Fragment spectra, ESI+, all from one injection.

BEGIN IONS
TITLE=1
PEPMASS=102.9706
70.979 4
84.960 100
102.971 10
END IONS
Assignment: Reads as inorganic or metal-containing ion. A better scan would help confirm this. Confidence 0.74. Retention time: 191 s.

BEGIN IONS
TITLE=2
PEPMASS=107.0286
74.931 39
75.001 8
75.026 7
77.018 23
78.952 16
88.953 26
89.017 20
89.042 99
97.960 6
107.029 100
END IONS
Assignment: Losses from the precursor: H2O to 89.017, CH2O to 77.018. Retention time: 194 s.

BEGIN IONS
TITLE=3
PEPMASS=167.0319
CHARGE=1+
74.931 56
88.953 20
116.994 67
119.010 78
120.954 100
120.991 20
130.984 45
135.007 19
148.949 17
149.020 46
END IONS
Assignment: Reads as inorganic or metal-containing ion. Confidence 0.80. Retention time: 192 s.

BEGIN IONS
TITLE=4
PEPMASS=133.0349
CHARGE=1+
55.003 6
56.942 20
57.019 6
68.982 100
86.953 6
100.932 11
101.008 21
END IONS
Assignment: Likely magnesium adduct ion: MgC3H9O4+. Confidence 0.74. Retention time: 195 s.

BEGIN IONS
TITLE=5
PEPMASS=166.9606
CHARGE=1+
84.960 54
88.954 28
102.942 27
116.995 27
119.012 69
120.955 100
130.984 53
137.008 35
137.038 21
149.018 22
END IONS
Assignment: Reads as inorganic or metal-containing ion. A better scan would help confirm this. Confidence 0.78. Retention time: 193 s.

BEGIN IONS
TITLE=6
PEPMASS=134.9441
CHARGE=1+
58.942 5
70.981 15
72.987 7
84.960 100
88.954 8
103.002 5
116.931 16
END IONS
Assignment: Reads as inorganic or metal-containing ion. Confidence 0.80. Retention time: 195 s.

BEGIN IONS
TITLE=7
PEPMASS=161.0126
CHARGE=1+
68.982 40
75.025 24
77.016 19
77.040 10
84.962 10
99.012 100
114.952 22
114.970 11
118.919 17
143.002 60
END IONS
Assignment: Losses from the precursor: H2O to 143.002, C2H6O to 114.970. Retention time: 191 s.

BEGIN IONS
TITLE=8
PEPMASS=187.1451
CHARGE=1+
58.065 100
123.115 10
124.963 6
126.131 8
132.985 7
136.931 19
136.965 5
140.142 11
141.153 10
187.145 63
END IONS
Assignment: Best ion formula, uncertain: C9H19N2O2+. Confidence 0.53. Retention time: 191 s.
Peak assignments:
  187.145: C9H19N2O2+ (precursor)
  58.065: C3H8N+

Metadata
Source: Mus musculus
MS platform: 6545 Q-TOF LC/MS
Sample: health: ARDS model; latitude and longitude as deposited: 40.00 N, 83.02 W; extract: chloroform-methanol-water (1:3:1); material: bronchoalveolar lavage fluid; treatment: LPS ARDS plus IL10 engineered EVs
Title: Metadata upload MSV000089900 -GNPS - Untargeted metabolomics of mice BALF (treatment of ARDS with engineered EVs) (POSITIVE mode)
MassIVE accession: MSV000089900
